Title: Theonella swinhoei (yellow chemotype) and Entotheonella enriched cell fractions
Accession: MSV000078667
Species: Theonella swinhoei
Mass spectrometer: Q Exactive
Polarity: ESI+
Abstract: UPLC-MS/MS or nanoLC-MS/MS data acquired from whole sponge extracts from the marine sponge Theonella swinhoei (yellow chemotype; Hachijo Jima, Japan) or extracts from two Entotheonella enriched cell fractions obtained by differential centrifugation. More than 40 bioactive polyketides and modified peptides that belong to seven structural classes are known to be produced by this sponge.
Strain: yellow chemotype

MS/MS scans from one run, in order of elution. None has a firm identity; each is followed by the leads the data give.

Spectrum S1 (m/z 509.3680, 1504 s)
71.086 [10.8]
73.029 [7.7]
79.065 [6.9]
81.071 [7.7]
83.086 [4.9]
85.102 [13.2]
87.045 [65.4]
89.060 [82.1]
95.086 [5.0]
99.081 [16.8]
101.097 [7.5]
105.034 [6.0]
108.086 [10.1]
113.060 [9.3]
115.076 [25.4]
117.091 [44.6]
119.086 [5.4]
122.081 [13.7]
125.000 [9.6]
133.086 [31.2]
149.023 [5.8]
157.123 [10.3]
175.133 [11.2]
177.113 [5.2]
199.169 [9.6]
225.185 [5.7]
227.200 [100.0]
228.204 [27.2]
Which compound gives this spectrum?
Ion formula probably C26H53O9+. Estimated probability 0.82.
Peak formulas, by exact mass: 227.200 C14H27O2+; 225.185 C14H25O2+; 199.169 C12H23O2+; 177.113 C8H17O4+; 175.133 C9H19O3+; 157.123 C9H17O2+; 119.086 C9H11+; 117.091 C6H13O2+; 115.076 C6H11O2+; 113.060 C6H9O2+; 105.034 C7H5O+; 101.097 C6H13O+; 99.081 C6H11O+; 95.086 C7H11+; 89.060 C4H9O2+; 87.045 C4H7O2+; 85.102 C6H13+; 83.086 C6H11+; 81.071 C6H9+; 73.029 C3H5O2+; 71.086 C5H11+

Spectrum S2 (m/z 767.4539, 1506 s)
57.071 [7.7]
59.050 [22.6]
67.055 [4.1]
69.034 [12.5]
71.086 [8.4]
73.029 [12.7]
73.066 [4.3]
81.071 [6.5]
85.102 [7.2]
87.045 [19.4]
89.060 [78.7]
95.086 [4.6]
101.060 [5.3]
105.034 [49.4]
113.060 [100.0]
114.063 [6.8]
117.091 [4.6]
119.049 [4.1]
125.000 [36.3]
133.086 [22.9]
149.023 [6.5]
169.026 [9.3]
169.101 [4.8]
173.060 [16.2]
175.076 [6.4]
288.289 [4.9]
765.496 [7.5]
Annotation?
By mass alone: 89.060 C4H9O2+, 87.045 C4H7O2+, 85.102 C6H13+, 81.071 C6H9+, 73.029 C3H5O2+, 71.086 C5H11+, 59.050 C3H7O+, 57.071 C4H9+. No confident formula. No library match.

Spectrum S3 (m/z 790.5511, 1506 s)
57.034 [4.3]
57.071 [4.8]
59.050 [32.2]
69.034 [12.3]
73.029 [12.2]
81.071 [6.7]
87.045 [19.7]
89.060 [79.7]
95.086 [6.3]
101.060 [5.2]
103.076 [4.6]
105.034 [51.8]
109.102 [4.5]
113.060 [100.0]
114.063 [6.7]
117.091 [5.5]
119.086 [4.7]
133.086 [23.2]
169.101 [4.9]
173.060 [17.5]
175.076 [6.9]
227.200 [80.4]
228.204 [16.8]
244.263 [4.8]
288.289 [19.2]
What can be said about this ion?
Ion formula probably C38H80NO15+. Estimated probability 0.68.
Peak formulas, by exact mass: 288.289 C17H38NO2+; 244.263 C15H34NO+; 227.200 C14H27O2+; 175.076 C11H11O2+; 169.101 C13H13+; 119.086 C9H11+; 117.091 C6H13O2+; 113.060 C6H9O2+; 109.102 C8H13+; 105.034 C7H5O+; 103.076 C5H11O2+; 101.060 C5H9O2+; 95.086 C7H11+; 89.060 C4H9O2+; 87.045 C4H7O2+; 81.071 C6H9+; 73.029 C3H5O2+; 69.034 C4H5O+; 59.050 C3H7O+; 57.071 C4H9+; 57.034 C3H5O+
Structure candidates for C38H76O15 [M+NH4]+, most likely first: CCCCCCCCCCCC(=O)OCCOCCOCCOCCOCCOCCOCCOCCOCCOCCOCCOCCOCCO (0.49); other (0.51)
